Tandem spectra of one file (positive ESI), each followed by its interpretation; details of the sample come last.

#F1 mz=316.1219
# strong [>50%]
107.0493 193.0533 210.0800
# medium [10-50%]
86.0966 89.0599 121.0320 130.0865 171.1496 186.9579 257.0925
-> Tentative composition C14H22NO5S+. Retention time: 3.0 min.
Peak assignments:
210.0800 C7H16NO4S+
193.0533 C7H13O4S+
130.0865 C6H12NO2+
121.0320 C4H9O2S+
107.0493 C7H7O+
89.0599 C4H9O2+
86.0966 C5H12N+

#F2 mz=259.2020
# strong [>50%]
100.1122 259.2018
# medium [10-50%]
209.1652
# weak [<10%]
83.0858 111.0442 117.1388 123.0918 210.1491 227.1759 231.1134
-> Tentatively 7-(6-aminohexylamino)-7-oxoheptanoic acid, NCCCCCCNC(=O)CCCCCC(=O)O (C13H26N2O3, [M+H]+). Class: Fatty Acyls. Retention time: 3.1 min.
Peak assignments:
259.2018 precursor
227.1759 C12H23N2O2+
210.1491 C12H20NO2+
209.1652 C12H21N2O+
123.0918 C7H11N2+
117.1388 C6H17N2+
111.0442 C6H7O2+
100.1122 C6H14N+
83.0858 C6H11+
Structure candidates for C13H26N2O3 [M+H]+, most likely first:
7-(6-aminohexylamino)-7-oxoheptanoic acid, NCCCCCCNC(=O)CCCCCC(=O)O: 53%
methyl 6-(6-aminohexylamino)-6-oxohexanoate, COC(=O)CCCCC(=O)NCCCCCCN: 7%
none of these: 40%

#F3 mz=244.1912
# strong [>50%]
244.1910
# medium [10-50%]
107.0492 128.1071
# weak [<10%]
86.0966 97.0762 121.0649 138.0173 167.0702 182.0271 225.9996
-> Tentative composition C13H26NO3+. This spectrum alone may not be enough to confirm it. Retention time: 3.1 min.
Peak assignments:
244.1910 precursor
128.1071 C7H14NO+
121.0649 C8H9O+
107.0492 C7H7O+
86.0966 C5H12N+

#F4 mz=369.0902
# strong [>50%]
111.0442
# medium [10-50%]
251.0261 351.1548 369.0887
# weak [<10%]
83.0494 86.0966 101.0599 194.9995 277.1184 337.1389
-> Low-mass fragments fit 111.0442 C6H7O2+, 101.0599 C5H9O2+, 86.0966 C5H12N+, 83.0494 C5H7O+. Formula candidates: C19H17N2O4S+ (score 0.48, explains 71%); C13H18N2NaO9+ (score 0.22, explains 67%). Retention time: 3.1 min.

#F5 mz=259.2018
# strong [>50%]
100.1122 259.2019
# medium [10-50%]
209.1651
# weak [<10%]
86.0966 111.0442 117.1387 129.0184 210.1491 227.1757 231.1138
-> Tentatively 7-(6-aminohexylamino)-7-oxoheptanoic acid, NCCCCCCNC(=O)CCCCCC(=O)O (C13H26N2O3, [M+H]+). Class: Fatty Acyls. Retention time: 3.2 min.
Peak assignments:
259.2019 precursor
227.1757 C12H23N2O2+
210.1491 C12H20NO2+
209.1651 C12H21N2O+
117.1387 C6H17N2+
111.0442 C6H7O2+
100.1122 C6H14N+
86.0966 C5H12N+
Structure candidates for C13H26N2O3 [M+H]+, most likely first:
7-(6-aminohexylamino)-7-oxoheptanoic acid, NCCCCCCNC(=O)CCCCCC(=O)O: 51%
methyl 6-(6-aminohexylamino)-6-oxohexanoate, COC(=O)CCCCC(=O)NCCCCCCN: 7%
none of these: 42%

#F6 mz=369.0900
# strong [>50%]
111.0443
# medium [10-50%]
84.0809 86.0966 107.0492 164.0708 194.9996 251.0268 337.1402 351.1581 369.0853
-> Low-mass fragments fit 111.0443 C6H7O2+, 107.0492 C7H7O+, 86.0966 C5H12N+, 84.0809 C5H10N+. Formula candidates: C13H18N2NaO9+ (score 0.10, explains 79%). Retention time: 3.2 min.

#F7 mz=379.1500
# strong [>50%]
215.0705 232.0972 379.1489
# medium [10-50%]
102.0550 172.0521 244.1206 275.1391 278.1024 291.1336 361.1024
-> Ion C18H23N2O7+, likely [M+H]+ of C18H22N2O7; structure open. Class: Carboxylic acids and derivatives. Retention time: 3.2 min.
Peak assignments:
379.1489 precursor
291.1336 C15H19N2O4+
278.1024 C14H16NO5+
275.1391 C15H19N2O3+
244.1206 C14H16N2O2+•
232.0972 C13H14NO3+
215.0705 C13H11O3+
172.0521 C11H8O2+•
102.0550 C4H8NO2+

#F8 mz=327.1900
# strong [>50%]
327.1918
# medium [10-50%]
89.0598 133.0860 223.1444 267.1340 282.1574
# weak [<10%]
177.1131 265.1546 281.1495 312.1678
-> Low-mass fragments fit 133.0860 C6H13O3+, 89.0598 C4H9O2+. Retention time: 3.3 min.

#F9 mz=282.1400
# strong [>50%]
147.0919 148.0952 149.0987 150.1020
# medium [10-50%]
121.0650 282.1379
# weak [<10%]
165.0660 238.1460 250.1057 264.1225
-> Low-mass fragments fit 147.0919 C9H11N2+. Retention time: 3.3 min.

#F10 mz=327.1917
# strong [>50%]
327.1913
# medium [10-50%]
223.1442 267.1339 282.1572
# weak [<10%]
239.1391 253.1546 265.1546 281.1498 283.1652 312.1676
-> Tentative composition C16H27N2O5+. Retention time: 3.4 min.
Peak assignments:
327.1913 precursor
312.1676 C15H24N2O5+•
283.1652 C14H23N2O4+
282.1572 C14H22N2O4+•
281.1498 C14H21N2O4+
267.1339 C13H19N2O4+
265.1546 C14H21N2O3+
253.1546 C13H21N2O3+
239.1391 C12H19N2O3+
223.1442 C12H19N2O2+

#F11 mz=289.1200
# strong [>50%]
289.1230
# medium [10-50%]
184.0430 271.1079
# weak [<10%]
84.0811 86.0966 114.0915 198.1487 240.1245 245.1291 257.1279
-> Mass differences fit CO2 to 245.1291. Low-mass fragments fit 114.0915 C6H12NO+, 86.0966 C5H12N+, 84.0811 C5H10N+. Retention time: 3.4 min.

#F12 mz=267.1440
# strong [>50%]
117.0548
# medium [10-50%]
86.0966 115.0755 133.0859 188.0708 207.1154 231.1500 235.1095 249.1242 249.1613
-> Low-mass fragments fit 133.0859 C6H13O3+, 117.0548 C5H9O3+, 115.0755 C6H11O2+, 86.0966 C5H12N+. Retention time: 3.4 min.

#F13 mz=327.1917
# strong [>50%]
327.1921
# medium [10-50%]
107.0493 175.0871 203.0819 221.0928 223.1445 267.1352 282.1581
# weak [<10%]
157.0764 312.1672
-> Probably not a sample metabolite as such: calcium adduct ion, CaC10H31N4O5+. Retention time: 3.5 min.

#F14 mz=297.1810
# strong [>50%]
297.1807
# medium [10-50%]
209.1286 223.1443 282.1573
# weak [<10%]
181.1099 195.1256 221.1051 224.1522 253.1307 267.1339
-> Formula candidates: C15H25N2O4+ (score 0.88, explains 97%). If right, neutral C15H24N2O4, [M+H]+. Assuming C15H25N2O4+: main product ions: 267.1339 C13H19N2O4+, 223.1443 C12H19N2O2+, 209.1286 C11H17N2O2+. Retention time: 3.5 min.

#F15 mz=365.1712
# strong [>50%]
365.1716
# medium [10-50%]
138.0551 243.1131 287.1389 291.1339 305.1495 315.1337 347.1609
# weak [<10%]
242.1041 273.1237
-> Tentative composition C18H25N2O6+. Retention time: 3.6 min.
Peak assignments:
365.1716 precursor
347.1609 C18H23N2O5+
315.1337 C17H19N2O4+
305.1495 C16H21N2O4+
291.1339 C15H19N2O4+
287.1389 C16H19N2O3+
273.1237 C15H17N2O3+
243.1131 C14H15N2O2+
138.0551 C7H8NO2+

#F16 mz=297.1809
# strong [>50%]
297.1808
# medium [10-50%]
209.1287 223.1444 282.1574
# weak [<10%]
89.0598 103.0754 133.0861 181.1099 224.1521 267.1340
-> Formula candidates: C15H25N2O4+ (score 0.89, explains 100%). If right, neutral C15H24N2O4, [M+H]+. Assuming C15H25N2O4+: fragments: 267.1340 C13H19N2O4+, 223.1444 C12H19N2O2+, 209.1287 C11H17N2O2+, 103.0754 C5H11O2+. Retention time: 3.6 min.

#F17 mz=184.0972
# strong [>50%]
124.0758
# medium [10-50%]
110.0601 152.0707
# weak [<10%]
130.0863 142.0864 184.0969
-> Ion C9H14NO3+, likely [M+H]+ of C9H13NO3; structure open. Retention time: 3.7 min.
Peak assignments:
184.0969 precursor
152.0707 C8H10NO2+
130.0863 C6H12NO2+
124.0758 C7H10NO+
110.0601 C6H8NO+

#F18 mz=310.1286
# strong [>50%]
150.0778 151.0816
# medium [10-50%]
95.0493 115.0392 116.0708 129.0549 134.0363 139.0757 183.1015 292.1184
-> Tentative composition C15H20NO6+. Retention time: 3.7 min.
Peak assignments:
292.1184 C15H18NO5+
183.1015 C10H15O3+
139.0757 C8H11O2+
134.0363 C8H6O2+•
129.0549 C6H9O3+
116.0708 C5H10NO2+
115.0392 C5H7O3+
95.0493 C6H7O+

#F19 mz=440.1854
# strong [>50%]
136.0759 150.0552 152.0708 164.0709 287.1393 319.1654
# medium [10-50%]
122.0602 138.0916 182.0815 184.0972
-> Ion C20H30N3O6S+, likely [M+H]+ of C20H29N3O6S; structure open. Retention time: 3.7 min.
Peak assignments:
319.1654 C17H23N2O4+
287.1393 C16H19N2O3+
184.0972 C9H14NO3+
182.0815 C9H12NO3+
164.0709 C9H10NO2+
152.0708 C8H10NO2+
150.0552 C8H8NO2+
138.0916 C8H12NO+
136.0759 C8H10NO+
122.0602 C7H8NO+

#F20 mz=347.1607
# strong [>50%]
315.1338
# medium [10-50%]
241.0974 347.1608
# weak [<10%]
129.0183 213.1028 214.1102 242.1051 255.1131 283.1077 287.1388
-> [M+H]+ of C18H22N2O5; a weak lead is COc1cc(-c2nc3c(n2O)C(=O)CC(C)(C)C3)cc(OC)c1OC or something close to it. Retention time: 3.8 min.
Peak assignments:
347.1608 precursor
315.1338 C17H19N2O4+
283.1077 C16H15N2O3+
241.0974 C14H13N2O2+

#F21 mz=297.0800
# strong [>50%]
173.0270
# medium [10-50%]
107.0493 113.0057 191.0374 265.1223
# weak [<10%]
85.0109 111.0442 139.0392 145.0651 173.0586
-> Low-mass fragments fit 139.0392 C7H7O3+, 111.0442 C6H7O2+, 107.0493 C7H7O+. Formula candidates: C14H17O5S+ (score 0.11, explains 70%). Retention time: 3.8 min.

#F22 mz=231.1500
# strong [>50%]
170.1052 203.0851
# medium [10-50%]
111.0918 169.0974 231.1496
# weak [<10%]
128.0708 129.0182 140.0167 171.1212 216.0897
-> Low-mass fragments fit 111.0918 C6H11N2+. Retention time: 3.8 min.

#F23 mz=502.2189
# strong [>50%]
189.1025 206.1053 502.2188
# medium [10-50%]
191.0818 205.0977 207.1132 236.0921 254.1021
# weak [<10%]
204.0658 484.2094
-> Mass differences fit H2O to 484.2094. Formula candidates: C25H32N3O8+ (score 0.70, explains 95%). If right, neutral C25H31N3O8, [M+H]+. Assuming C25H32N3O8+: fragment formulas: 484.2094 C25H30N3O7+, 254.1021 C12H16NO5+, 236.0921 C12H14NO4+, 207.1132 C11H15N2O2+, 205.0977 C11H13N2O2+, 204.0658 C11H10NO3+, 191.0818 C10H11N2O2+, 189.1025 C11H13N2O+. Retention time: 3.9 min.

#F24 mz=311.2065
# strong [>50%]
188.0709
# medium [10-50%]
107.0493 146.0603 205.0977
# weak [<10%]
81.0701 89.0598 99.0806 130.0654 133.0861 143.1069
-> Ion formula C14H31O7+; adduct and structure open. A better scan would help confirm this. Some main peaks are unassigned, so the spectrum may be mixed. Retention time: 4.1 min.

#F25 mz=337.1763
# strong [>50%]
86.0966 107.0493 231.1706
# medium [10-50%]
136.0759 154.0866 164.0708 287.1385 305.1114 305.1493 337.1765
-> Tentative composition C17H25N2O5+. Retention time: 4.2 min.
Peak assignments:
337.1765 precursor
305.1493 C16H21N2O4+
287.1385 C16H19N2O3+
164.0708 C9H10NO2+
154.0866 C8H12NO2+
136.0759 C8H10NO+
107.0493 C7H7O+
86.0966 C5H12N+

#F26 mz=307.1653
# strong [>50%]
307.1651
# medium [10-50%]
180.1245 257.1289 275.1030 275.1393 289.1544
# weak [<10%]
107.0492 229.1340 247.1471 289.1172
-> Ion C16H23N2O4+, likely [M+H]+ of C16H22N2O4; structure open. Retention time: 4.2 min.
Peak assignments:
307.1651 precursor
289.1544 C16H21N2O3+
275.1393 C15H19N2O3+
257.1289 C15H17N2O2+
229.1340 C14H17N2O+
107.0492 C7H7O+
Structure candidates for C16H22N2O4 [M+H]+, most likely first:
Diatretol, COC1(CC(C)C)NC(=O)C(O)(Cc2ccccc2)NC1=O: 10%
none of these: 90%

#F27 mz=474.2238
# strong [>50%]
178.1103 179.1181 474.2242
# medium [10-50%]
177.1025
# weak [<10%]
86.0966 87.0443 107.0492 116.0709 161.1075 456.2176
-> Tentative composition C24H32N3O7+. This ion alone may not settle the call. Retention time: 4.3 min.
Peak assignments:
474.2242 precursor
179.1181 C10H15N2O+
178.1103 C10H14N2O+•
177.1025 C10H13N2O+
161.1075 C10H13N2+
116.0709 C5H10NO2+
107.0492 C7H7O+
87.0443 C4H7O2+
86.0966 C5H12N+

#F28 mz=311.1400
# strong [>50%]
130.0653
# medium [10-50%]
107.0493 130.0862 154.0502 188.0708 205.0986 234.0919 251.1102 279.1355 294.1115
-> [M+H]+ of C18H18N2O3; a weak lead is O=C(O)C(Cc1c[nH]c2ccccc12)NCc1ccc(O)cc1 or something close to it. Retention time: 4.3 min.
Peak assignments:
234.0919 C16H12NO+
188.0708 C11H10NO2+
154.0502 C7H8NO3+
130.0862 C6H12NO2+
130.0653 C9H8N+
107.0493 C7H7O+
Structure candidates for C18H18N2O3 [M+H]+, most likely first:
O=C(O)C(Cc1c[nH]c2ccccc12)NCc1ccc(O)cc1: 30%
none of these: 70%

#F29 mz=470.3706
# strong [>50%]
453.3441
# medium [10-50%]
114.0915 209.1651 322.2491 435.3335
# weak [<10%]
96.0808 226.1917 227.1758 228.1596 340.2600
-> Tentatively O=C1CCCCCNC(=O)CCCCCNC(=O)CCCCCNC(=O)CCCCCN1 (C24H44N4O4, [M+NH4]+). Class: Lactams. Retention time: 4.4 min.
Peak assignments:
453.3441 C24H45N4O4+
435.3335 C24H43N4O3+
322.2491 C18H32N3O2+
228.1596 C12H22NO3+
226.1917 C12H24N3O+
209.1651 C12H21N2O+
114.0915 C6H12NO+
96.0808 C6H10N+
Structure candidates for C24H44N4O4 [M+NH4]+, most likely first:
O=C1CCCCCNC(=O)CCCCCNC(=O)CCCCCNC(=O)CCCCCN1: 63%
none of these: 37%

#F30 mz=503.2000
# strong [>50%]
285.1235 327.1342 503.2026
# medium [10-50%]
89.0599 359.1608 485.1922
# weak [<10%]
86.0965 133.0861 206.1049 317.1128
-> Low-mass fragments fit 133.0861 C6H13O3+, 89.0599 C4H9O2+, 86.0965 C5H12N+. Retention time: 4.4 min.

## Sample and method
Source given for the study: environmental samples
MS platform: Q Exactive
Extract: solid-phase extraction (PPL)
Setting: coral reef, Moorea
Material: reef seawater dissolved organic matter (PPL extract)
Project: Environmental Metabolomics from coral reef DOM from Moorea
Tags: DOM, Coral Reef, Moorea, Diossolved Organic Matter, Environmental Metabolomics
